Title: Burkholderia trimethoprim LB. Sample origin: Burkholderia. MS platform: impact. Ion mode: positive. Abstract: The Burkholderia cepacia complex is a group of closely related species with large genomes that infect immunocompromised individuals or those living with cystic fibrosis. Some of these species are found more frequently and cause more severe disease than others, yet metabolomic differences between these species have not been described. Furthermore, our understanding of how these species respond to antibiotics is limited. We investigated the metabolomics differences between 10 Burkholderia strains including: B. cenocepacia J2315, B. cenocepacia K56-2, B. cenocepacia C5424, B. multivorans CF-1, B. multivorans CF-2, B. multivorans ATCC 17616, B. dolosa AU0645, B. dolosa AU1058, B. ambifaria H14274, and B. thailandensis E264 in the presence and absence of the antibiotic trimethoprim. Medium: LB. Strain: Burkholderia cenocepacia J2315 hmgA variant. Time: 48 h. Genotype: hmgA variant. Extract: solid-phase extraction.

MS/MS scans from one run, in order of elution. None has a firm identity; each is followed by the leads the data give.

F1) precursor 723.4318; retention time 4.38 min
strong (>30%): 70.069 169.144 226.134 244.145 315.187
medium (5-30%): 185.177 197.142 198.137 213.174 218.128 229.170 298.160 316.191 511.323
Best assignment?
Ion C34H59N8O9+, likely [M+H]+ of C34H58N8O9; structure open. This scan alone may not settle the call.
Fragment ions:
169.144 C8H17N4+
218.128 C12H16N3O+
226.134 C14H16N3+
244.145 C14H18N3O+

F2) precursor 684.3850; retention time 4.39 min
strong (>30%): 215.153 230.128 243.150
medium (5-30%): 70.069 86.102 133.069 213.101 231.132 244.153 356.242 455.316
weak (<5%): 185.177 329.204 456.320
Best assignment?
Tentative composition C31H54N7O10+. This scan alone may not settle the call.
Fragment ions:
185.177 C9H21N4+
215.153 C14H19N2+
230.128 C13H16N3O+
243.150 C15H19N2O+

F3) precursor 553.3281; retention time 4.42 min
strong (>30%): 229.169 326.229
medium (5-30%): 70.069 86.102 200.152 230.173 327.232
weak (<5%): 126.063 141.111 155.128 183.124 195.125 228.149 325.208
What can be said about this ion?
Ion C26H45N6O7+, likely [M+H]+ of C26H44N6O7; structure open. Class: Polypeptides. This scan alone may not settle the call.
Fragment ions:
325.208 C12H29N4O6+
326.229 C13H32N3O6+

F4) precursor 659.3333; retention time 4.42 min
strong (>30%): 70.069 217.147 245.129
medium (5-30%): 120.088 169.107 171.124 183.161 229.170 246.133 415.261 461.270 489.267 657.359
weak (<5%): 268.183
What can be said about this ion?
Tentative composition C32H47N6O9+. This scan alone may not settle the call.
Possible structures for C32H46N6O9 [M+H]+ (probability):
CC(NC(=O)C(N)C(C)C)C(=O)N1CCCC1C(=O)NC(Cc1ccccc1)C(=O)N1CCCC1C(=O)NC(CCC(=O)O)C(=O)O 39%
other 61%
Fragment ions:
169.107 C7H13N4O+
171.124 C7H15N4O+
245.129 C14H17N2O2+

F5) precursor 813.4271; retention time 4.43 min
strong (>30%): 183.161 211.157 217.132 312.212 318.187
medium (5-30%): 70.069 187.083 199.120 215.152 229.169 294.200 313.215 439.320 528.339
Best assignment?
Ion C36H61N8O13+, likely [M+H]+ of C36H60N8O13; structure open. This scan alone may not settle the call.
Fragment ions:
187.083 C6H11N4O3+
217.132 C13H17N2O+
294.200 C12H28N3O5+

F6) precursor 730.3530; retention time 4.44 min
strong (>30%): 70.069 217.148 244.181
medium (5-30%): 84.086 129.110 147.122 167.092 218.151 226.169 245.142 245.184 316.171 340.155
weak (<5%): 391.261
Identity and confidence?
Ion C35H52N7O8S+, likely [M+H]+ of C35H51N7O8S; structure open. This scan alone may not settle the call.
Fragment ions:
217.148 C9H21N4S+
244.181 C15H22N3+
245.142 C10H21N4OS+

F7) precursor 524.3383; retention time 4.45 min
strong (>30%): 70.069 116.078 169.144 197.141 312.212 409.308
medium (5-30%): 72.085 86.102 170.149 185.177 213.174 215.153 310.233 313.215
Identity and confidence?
Tentative composition C26H46N5O6+. This scan alone may not settle the call.
Fragment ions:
169.144 C8H17N4+
185.177 C9H21N4+
215.153 C14H19N2+
310.233 C13H32N3O5+
312.212 C12H30N3O6+
409.308 C23H41N2O4+

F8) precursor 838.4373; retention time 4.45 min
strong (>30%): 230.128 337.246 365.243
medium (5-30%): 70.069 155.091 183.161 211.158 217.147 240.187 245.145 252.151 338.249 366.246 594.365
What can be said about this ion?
Tentative composition C41H60N9O10+. This scan alone may not settle the call.
Possible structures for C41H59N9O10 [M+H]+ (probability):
CCC(C)C(NC(=O)C1CCCN1C(=O)CNC(=O)C1CCCN1C(=O)C(Cc1ccccc1)NC(=O)C1CCCN1)C(=O)N1CCCC1C(=O)NC(CC(N)=O)C(=O)O 19%
other 81%
Fragment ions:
230.128 C13H16N3O+

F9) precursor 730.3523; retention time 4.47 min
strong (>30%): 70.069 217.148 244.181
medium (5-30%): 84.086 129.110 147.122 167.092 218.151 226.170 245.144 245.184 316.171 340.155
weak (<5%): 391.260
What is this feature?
Tentative composition C35H52N7O8S+. This scan alone may not settle the call.
Possible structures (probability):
CSCCC(NC(=O)C1CCC(=O)N1)C(=O)N1CCCC1C(=O)NC(Cc1ccccc1)C(=O)N1CCCC1C(=O)NC(CCCCN)C(=O)O as [M+H]+ (in silico) 7%
CSCCC(NC(=O)C(N)CCC(=O)O)C(=O)N1CCCC1C(=O)NC(Cc1ccccc1)C(=O)N1CCCC1C(=O)NC(CCCCN)C(=O)O as [M+H-H2O]+ 5%
other 88%
Fragment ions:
217.148 C9H21N4S+
244.181 C15H22N3+

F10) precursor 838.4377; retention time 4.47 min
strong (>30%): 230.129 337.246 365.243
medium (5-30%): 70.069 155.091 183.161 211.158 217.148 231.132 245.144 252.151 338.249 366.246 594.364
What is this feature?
Tentative composition C41H60N9O10+. This scan alone may not settle the call.
Possible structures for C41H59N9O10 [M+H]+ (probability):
CCC(C)C(NC(=O)C1CCCN1C(=O)CNC(=O)C1CCCN1C(=O)C(Cc1ccccc1)NC(=O)C1CCCN1)C(=O)N1CCCC1C(=O)NC(CC(N)=O)C(=O)O 23%
other 77%
Fragment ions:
230.129 C13H16N3O+

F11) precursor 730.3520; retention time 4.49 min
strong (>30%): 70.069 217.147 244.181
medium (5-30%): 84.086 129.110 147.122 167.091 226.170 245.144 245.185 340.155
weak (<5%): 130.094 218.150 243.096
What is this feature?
Tentative composition C35H52N7O8S+. This scan alone may not settle the call.
Possible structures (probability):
CSCCC(NC(=O)C1CCC(=O)N1)C(=O)N1CCCC1C(=O)NC(Cc1ccccc1)C(=O)N1CCCC1C(=O)NC(CCCCN)C(=O)O as [M+H]+ (in silico) 8%
CSCCC(NC(=O)C(N)CCC(=O)O)C(=O)N1CCCC1C(=O)NC(Cc1ccccc1)C(=O)N1CCCC1C(=O)NC(CCCCN)C(=O)O as [M+H-H2O]+ 6%
other 86%
Fragment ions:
217.147 C9H21N4S+
244.181 C15H22N3+

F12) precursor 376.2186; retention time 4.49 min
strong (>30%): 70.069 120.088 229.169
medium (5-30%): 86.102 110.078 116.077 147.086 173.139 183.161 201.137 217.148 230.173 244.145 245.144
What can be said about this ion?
Tentative composition C15H30N5O6+. Possibly formed in the source.

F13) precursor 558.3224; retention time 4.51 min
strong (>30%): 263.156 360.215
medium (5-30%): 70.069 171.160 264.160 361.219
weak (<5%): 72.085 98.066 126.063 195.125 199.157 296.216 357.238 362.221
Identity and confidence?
Tentatively CC(C)C(N)C(=O)NC(C(=O)N1CCCC1C(=O)N1CCCC1C(=O)NC(Cc1ccccc1)C(=O)O)C(C)C or a related isomer (C29H43N5O6, [M+H]+). Class: Polypeptides. This scan alone may not settle the call.
Possible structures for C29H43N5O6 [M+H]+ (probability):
CC(C)C(N)C(=O)NC(C(=O)N1CCCC1C(=O)N1CCCC1C(=O)NC(Cc1ccccc1)C(=O)O)C(C)C 64%
other 36%
Fragment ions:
171.160 C8H19N4+
263.156 C18H19N2+

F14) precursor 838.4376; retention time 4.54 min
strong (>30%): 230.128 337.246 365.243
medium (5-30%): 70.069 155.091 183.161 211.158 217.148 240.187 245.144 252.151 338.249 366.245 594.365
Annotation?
Tentative composition C41H60N9O10+. This scan alone may not settle the call.
Possible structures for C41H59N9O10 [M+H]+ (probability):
CCC(C)C(NC(=O)C1CCCN1C(=O)CNC(=O)C1CCCN1C(=O)C(Cc1ccccc1)NC(=O)C1CCCN1)C(=O)N1CCCC1C(=O)NC(CC(N)=O)C(=O)O 28%
CC(C)CC(NC(=O)C1CCCN1C(=O)CNC(=O)C1CCCN1C(=O)C(Cc1ccccc1)NC(=O)C1CCCN1)C(=O)N1CCCC1C(=O)NC(CC(N)=O)C(=O)O (in silico) 3%
other 69%
Fragment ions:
230.128 C13H16N3O+

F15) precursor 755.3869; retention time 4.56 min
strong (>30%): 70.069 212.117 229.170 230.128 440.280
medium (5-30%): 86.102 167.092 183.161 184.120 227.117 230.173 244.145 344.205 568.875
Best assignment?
Tentative composition C33H55N8O12+. This scan alone may not settle the call.
Fragment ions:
184.120 C7H14N5O+
212.117 C13H14N3+
227.117 C14H15N2O+
230.128 C13H16N3O+
244.145 C14H18N3O+

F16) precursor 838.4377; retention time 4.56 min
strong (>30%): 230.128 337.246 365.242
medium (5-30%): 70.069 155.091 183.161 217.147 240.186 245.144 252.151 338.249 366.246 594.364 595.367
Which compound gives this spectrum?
Ion C41H60N9O10+, likely [M+H]+ of C41H59N9O10; structure open. This scan alone may not settle the call.
Possible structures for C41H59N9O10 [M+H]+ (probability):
CCC(C)C(NC(=O)C1CCCN1C(=O)CNC(=O)C1CCCN1C(=O)C(Cc1ccccc1)NC(=O)C1CCCN1)C(=O)N1CCCC1C(=O)NC(CC(N)=O)C(=O)O 37%
CC(C)CC(NC(=O)C1CCCN1C(=O)CNC(=O)C1CCCN1C(=O)C(Cc1ccccc1)NC(=O)C1CCCN1)C(=O)N1CCCC1C(=O)NC(CC(N)=O)C(=O)O (in silico) 3%
other 60%
Fragment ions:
230.128 C13H16N3O+

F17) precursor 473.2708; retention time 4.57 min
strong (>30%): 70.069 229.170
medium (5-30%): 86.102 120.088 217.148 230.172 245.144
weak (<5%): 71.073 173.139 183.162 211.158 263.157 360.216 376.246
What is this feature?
Ion C25H37N4O5+, likely [M+H]+ of C25H36N4O5; structure open. Class: Polypeptides. This scan alone may not settle the call.
Possible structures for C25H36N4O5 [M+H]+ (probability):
CCC(C)C(NC(=O)C1CCCN1C(=O)C(Cc1ccccc1)NC(=O)C1CCCN1)C(=O)O (in silico) 12%
CC(C)CC(NC(=O)C1CCCN1C(=O)C(Cc1ccccc1)NC(=O)C1CCCN1)C(=O)O (in silico) 4%
other 84%

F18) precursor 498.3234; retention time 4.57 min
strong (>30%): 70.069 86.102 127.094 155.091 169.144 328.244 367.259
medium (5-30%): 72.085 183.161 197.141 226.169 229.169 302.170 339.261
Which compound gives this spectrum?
Tentative composition C24H44N5O6+. This scan alone may not settle the call.
Fragment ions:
155.091 C6H11N4O+
169.144 C8H17N4+
302.170 C13H24N3O5+
367.259 C20H35N2O4+

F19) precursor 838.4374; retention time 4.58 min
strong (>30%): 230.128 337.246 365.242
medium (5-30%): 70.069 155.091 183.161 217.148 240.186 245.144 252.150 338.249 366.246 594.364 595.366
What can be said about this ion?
Tentative composition C41H60N9O10+. This scan alone may not settle the call.
Possible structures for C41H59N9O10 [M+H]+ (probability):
CCC(C)C(NC(=O)C1CCCN1C(=O)CNC(=O)C1CCCN1C(=O)C(Cc1ccccc1)NC(=O)C1CCCN1)C(=O)N1CCCC1C(=O)NC(CC(N)=O)C(=O)O 27%
other 73%
Fragment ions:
230.128 C13H16N3O+

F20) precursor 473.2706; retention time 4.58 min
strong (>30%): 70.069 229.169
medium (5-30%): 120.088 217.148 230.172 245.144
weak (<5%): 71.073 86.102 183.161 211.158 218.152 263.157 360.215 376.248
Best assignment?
Ion C25H37N4O5+, likely [M+H]+ of C25H36N4O5; structure open. Class: Polypeptides. This scan alone may not settle the call.
Possible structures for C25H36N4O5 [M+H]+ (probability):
CCC(C)C(NC(=O)C1CCCN1C(=O)C(Cc1ccccc1)NC(=O)C1CCCN1)C(=O)O (in silico) 13%
CC(C)CC(NC(=O)C1CCCN1C(=O)C(Cc1ccccc1)NC(=O)C1CCCN1)C(=O)O (in silico) 4%
other 83%

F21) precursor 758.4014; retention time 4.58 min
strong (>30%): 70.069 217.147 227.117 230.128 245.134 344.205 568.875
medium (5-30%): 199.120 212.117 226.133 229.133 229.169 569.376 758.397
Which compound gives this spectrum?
Tentative composition C37H56N7O10+. This scan alone may not settle the call.
Possible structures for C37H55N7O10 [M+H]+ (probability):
CC(NC(=O)C(N)C(C)C)C(=O)N1CCCC1C(=O)NC(Cc1ccccc1)C(=O)N1CCCC1C(=O)NC(CCC(=O)O)C(=O)NC(C(=O)O)C(C)C (in silico) 14%
other 86%
Fragment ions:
212.117 C13H14N3+
226.133 C14H16N3+
227.117 C14H15N2O+
229.133 C14H17N2O+
230.128 C13H16N3O+

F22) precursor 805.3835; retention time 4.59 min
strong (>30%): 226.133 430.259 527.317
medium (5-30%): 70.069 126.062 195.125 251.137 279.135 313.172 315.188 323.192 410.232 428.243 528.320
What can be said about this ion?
Tentative composition C37H57N8O10S+. This scan alone may not settle the call.
Possible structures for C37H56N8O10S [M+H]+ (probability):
CSCCC(N)C(=O)NC(Cc1ccccc1)C(=O)N1CCCC1C(=O)N1CCCC1C(=O)NC(CCC(N)=O)C(=O)NC(CO)C(=O)NC(C(=O)O)C(C)C (in silico) 10%
other 90%

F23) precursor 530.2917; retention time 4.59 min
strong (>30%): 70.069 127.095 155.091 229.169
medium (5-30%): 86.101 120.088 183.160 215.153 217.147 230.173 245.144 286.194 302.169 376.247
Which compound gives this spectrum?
Tentative composition C27H40N5O6+. This scan alone may not settle the call.

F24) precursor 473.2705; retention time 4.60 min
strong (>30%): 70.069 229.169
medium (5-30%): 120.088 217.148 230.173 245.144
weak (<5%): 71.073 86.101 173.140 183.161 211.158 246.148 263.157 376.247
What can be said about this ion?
Ion C25H37N4O5+, likely [M+H]+ of C25H36N4O5; structure open. Class: Polypeptides. This scan alone may not settle the call.
Possible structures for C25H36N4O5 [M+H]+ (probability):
CCC(C)C(NC(=O)C1CCCN1C(=O)C(Cc1ccccc1)NC(=O)C1CCCN1)C(=O)O (in silico) 13%
CC(C)CC(NC(=O)C1CCCN1C(=O)C(Cc1ccccc1)NC(=O)C1CCCN1)C(=O)O (in silico) 4%
other 83%

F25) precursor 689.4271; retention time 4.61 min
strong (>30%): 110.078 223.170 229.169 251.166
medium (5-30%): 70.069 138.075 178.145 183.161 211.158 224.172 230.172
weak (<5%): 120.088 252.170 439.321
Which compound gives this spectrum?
Ion C34H57N8O7+, likely [M+H]+ of C34H56N8O7; structure open. This scan alone may not settle the call.
Possible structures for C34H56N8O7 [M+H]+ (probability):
CC(C)CC(NC(=O)C1CCCN1C(=O)C(CC(C)C)NC(=O)C1CCCN1C(=O)C(CC(C)C)NC(=O)C(N)Cc1cnc[nH]1)C(=O)O 22%
CC(C)CC(N)C(=O)NC(Cc1cnc[nH]1)C(=O)NC(CC(C)C)C(=O)N1CCCC1C(=O)NC(CC(C)C)C(=O)N1CCCC1C(=O)O 3%
other 75%
Fragment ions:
178.145 C8H20NO3+
223.170 C14H23O2+

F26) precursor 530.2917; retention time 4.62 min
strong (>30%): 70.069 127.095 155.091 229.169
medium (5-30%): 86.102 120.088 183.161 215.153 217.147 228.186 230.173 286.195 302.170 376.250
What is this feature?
Tentatively CCC(C)C(NC(=O)C1CCCN1C(=O)C(Cc1ccccc1)NC(=O)C1CCCN1C(=O)CN)C(=O)O or a related isomer (C27H39N5O6, [M+H]+). This scan alone may not settle the call.
Possible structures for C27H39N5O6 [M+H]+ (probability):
CCC(C)C(NC(=O)C1CCCN1C(=O)C(Cc1ccccc1)NC(=O)C1CCCN1C(=O)CN)C(=O)O 36%
CC(C)CC(NC(=O)C1CCCN1C(=O)C(Cc1ccccc1)NC(=O)C1CCCN1C(=O)CN)C(=O)O 15%
other 49%
Fragment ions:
155.091 C6H11N4O+
215.153 C14H19N2+
302.170 C13H24N3O5+

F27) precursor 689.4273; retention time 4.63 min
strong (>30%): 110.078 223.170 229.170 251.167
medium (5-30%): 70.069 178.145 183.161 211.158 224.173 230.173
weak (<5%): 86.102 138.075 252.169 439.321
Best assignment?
Tentative composition C34H57N8O7+. This scan alone may not settle the call.
Possible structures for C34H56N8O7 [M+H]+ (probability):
CC(C)CC(NC(=O)C1CCCN1C(=O)C(CC(C)C)NC(=O)C1CCCN1C(=O)C(CC(C)C)NC(=O)C(N)Cc1cnc[nH]1)C(=O)O 17%
other 83%
Fragment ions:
223.170 C14H23O2+

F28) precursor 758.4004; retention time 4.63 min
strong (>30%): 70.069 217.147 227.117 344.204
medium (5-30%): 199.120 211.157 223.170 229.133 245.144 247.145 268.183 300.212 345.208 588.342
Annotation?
Tentative composition C37H56N7O10+. This scan alone may not settle the call.
Fragment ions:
223.170 C14H23O2+
227.117 C14H15N2O+
229.133 C14H17N2O+
247.145 C14H19N2O2+
300.212 C12H26N7O2+

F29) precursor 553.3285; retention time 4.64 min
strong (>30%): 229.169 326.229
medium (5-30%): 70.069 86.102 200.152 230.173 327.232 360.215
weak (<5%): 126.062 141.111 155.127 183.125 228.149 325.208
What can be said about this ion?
Ion C26H45N6O7+, likely [M+H]+ of C26H44N6O7; structure open. This scan alone may not settle the call.
Possible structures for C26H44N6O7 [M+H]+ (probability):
CCC(C)C(NC(=O)C(N)CC(N)=O)C(=O)N1CCCC1C(=O)N1CCCC1C(=O)NC(CC(C)C)C(=O)O 25%
CCC(C)C(NC(=O)C1CCCN1C(=O)C1CCCN1C(=O)C(NC(=O)C(N)CC(N)=O)C(C)CC)C(=O)O (in silico) 7%
other 68%
Fragment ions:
155.127 C7H15N4+
228.149 C14H18N3+
325.208 C12H29N4O6+
326.229 C13H32N3O6+
